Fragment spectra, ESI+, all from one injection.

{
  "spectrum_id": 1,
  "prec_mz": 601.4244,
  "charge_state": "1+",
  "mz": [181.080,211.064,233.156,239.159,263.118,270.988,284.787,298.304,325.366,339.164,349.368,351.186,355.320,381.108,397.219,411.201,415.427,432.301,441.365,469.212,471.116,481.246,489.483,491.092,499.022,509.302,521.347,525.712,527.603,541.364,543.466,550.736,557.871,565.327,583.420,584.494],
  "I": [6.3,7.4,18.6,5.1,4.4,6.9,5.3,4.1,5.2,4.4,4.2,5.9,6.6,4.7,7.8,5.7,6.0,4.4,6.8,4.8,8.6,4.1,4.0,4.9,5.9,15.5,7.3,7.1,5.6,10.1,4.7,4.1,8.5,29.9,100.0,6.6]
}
Ion formula probably C40H57O4+. Elutes at 91.6 min. Energy setting: 35.

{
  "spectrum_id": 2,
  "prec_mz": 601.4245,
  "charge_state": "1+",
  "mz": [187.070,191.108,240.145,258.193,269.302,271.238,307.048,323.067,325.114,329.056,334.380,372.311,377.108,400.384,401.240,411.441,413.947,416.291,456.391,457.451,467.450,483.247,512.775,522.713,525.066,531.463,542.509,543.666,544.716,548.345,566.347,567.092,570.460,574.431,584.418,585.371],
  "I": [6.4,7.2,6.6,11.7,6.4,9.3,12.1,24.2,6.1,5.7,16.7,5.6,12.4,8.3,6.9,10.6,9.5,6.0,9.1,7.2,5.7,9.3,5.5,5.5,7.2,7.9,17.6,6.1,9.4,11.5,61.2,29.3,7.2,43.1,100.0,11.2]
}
Ion formula probably C40H57O4+. Much of the strong signal is not assigned to this ion. Elutes at 91.7 min. Energy setting: 35.

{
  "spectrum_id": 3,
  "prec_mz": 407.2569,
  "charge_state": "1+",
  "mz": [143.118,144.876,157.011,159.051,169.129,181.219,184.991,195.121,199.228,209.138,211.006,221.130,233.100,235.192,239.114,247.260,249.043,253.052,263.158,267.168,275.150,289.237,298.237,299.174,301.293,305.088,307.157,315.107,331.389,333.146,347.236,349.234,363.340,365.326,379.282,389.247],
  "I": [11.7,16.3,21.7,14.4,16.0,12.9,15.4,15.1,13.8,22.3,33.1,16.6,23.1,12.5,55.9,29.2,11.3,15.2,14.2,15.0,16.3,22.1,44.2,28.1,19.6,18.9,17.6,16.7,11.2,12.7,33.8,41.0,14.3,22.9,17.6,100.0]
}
Neutral losses: H2O to 389.247, C2H4O2 to 347.236. Elutes at 92.2 min. Energy setting: 35.

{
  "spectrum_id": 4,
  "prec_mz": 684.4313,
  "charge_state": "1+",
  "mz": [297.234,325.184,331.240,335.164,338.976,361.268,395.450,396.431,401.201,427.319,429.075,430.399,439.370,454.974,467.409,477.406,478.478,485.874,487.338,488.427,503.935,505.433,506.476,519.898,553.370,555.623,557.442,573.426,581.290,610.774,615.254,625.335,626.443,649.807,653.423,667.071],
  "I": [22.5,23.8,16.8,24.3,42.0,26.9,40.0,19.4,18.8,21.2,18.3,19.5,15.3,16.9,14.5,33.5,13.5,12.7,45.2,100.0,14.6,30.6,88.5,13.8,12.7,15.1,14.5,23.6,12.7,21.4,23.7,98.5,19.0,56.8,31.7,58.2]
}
Ion formula probably C36H62NO11+. Elutes at 92.4 min. Energy setting: 35.

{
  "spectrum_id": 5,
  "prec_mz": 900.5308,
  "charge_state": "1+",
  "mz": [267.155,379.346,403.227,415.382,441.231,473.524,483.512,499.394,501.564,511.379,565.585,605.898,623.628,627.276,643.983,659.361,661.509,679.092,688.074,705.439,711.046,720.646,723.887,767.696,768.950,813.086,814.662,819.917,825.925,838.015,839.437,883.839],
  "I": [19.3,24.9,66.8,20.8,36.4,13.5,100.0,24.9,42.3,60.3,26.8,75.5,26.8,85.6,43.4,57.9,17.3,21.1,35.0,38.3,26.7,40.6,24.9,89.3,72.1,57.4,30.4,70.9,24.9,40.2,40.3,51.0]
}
Ion formula probably C46H78NO16+. Much of the strong signal is not assigned to this ion. Elutes at 92.7 min. Energy setting: 35.

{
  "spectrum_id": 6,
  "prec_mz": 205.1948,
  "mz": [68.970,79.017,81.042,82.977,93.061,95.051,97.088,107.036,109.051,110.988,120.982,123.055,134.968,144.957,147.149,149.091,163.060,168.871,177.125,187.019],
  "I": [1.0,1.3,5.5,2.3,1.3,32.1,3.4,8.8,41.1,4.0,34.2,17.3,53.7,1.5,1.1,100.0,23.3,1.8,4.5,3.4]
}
Unknown. Elutes at 93.0 min. Energy setting: 35.

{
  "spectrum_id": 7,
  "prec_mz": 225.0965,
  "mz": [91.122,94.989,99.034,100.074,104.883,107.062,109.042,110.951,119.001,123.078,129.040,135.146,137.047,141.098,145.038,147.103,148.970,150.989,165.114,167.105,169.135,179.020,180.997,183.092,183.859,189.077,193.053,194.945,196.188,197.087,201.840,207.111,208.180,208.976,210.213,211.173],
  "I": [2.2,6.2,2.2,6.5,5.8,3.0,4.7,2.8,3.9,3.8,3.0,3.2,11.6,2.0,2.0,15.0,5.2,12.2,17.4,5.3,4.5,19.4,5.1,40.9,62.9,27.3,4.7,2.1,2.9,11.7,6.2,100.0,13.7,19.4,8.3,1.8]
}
Neutral losses: 2 H2O to 189.077. Elutes at 93.0 min. Energy setting: 35.

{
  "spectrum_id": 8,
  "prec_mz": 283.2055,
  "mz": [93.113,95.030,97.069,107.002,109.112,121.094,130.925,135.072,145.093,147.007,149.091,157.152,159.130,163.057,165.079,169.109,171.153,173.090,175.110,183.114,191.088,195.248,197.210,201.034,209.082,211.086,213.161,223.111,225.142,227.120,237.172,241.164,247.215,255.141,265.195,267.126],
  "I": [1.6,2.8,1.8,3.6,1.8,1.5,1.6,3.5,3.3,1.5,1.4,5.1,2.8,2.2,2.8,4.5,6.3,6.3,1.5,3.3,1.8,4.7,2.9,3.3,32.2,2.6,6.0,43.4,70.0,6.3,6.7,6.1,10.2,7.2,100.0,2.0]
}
Ion formula probably C20H27O+. Much of the strong signal is not assigned to this ion. Elutes at 93.3 min. Energy setting: 35.

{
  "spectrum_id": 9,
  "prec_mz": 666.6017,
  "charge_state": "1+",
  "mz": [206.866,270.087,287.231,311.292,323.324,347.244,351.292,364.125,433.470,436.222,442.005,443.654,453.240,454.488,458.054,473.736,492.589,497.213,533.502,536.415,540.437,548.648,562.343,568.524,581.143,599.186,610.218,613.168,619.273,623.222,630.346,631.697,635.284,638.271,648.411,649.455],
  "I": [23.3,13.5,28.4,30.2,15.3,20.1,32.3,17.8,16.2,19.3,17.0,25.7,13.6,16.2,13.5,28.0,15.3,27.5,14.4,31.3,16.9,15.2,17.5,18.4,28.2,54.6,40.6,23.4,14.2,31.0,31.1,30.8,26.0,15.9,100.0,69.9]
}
Ion formula probably C41H80NO5+. Much of the strong signal is not assigned to this ion. Elutes at 93.5 min. Energy setting: 35.

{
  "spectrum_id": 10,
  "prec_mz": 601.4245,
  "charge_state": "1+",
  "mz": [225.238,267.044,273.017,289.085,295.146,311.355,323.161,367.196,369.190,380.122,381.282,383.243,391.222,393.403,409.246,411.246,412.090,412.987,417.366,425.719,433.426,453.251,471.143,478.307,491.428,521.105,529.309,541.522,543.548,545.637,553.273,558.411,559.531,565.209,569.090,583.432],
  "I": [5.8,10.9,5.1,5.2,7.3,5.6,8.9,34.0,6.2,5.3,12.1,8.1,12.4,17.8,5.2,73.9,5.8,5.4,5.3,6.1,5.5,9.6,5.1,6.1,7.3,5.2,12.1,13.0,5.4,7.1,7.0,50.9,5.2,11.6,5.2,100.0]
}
Ion formula probably C40H57O4+. This scan alone may not settle the call. Much of the strong signal is not assigned to this ion. Elutes at 94.0 min. Energy setting: 35.

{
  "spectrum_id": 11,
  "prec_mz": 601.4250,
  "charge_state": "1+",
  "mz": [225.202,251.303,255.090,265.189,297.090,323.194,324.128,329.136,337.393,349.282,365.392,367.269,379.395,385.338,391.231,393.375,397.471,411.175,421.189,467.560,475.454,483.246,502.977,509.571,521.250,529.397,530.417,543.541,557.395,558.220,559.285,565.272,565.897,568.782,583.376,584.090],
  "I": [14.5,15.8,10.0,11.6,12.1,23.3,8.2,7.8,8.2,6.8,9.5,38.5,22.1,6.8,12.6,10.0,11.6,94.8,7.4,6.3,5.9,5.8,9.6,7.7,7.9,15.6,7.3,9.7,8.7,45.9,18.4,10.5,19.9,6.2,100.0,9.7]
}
Ion formula probably C40H57O4+. Much of the strong signal is not assigned to this ion. Elutes at 94.0 min. Energy setting: 35.

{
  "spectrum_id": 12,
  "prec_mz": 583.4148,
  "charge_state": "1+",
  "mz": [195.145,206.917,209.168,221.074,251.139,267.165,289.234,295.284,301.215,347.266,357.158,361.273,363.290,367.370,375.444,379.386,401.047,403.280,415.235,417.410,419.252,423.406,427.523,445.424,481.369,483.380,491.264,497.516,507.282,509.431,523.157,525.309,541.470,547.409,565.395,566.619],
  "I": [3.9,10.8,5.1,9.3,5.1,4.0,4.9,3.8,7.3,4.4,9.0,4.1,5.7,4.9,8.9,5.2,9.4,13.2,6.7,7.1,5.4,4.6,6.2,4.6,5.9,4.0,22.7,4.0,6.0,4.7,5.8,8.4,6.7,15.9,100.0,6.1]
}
Ion formula probably C40H55O3+. Another ion of the same compound would help confirm this. Much of the strong signal is not assigned to this ion. Elutes at 94.0 min. Energy setting: 35.

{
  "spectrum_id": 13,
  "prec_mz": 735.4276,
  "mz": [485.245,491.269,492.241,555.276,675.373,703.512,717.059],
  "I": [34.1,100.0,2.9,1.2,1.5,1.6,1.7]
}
Tentative formulas, best first: C35H63N2O14+ (89% of fragment height). Elutes at 94.0 min. Energy setting: 35.

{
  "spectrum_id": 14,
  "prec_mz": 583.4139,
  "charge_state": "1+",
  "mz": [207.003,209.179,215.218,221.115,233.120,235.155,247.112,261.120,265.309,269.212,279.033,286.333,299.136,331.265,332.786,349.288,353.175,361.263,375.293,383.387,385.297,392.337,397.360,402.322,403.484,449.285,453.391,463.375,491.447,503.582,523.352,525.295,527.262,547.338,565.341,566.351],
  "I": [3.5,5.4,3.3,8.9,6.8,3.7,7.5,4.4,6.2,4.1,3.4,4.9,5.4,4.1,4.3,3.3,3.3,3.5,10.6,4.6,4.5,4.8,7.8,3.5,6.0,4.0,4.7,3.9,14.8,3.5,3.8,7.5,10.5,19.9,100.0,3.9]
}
Ion formula probably C40H55O3+. Another ion of the same compound would help confirm this. Much of the strong signal is not assigned to this ion. Elutes at 94.1 min. Energy setting: 35.

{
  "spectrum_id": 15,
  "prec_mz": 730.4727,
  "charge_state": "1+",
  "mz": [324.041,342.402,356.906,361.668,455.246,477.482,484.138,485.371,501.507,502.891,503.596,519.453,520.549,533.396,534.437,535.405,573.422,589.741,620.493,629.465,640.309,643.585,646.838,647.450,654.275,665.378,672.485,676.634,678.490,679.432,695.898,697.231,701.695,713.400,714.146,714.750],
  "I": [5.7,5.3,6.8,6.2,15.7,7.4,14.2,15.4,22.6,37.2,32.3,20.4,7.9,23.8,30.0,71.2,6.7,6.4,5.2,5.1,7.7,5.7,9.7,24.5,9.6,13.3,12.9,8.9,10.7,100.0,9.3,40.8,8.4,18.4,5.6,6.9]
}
Ion formula probably C38H68NO12+. Elutes at 94.1 min. Energy setting: 35.

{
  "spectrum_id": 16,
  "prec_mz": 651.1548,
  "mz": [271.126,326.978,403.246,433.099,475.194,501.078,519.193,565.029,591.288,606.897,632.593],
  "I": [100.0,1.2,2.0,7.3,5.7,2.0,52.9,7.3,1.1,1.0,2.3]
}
Tentative formulas, best first: C22H36O20P+ (76% of fragment height). Elutes at 94.4 min. Energy setting: 35.

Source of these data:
Listed for the study as a whole: Petroselinum crispum, blank sample
Acquired on: LTQ-FT (Thermo Fisher Scientific)
This injection: cultivar: Paramount; treatment: greenhouse grown; tissue: shoot; organism: Petroselinum crispum
Study: LC-MS analysis of parsley
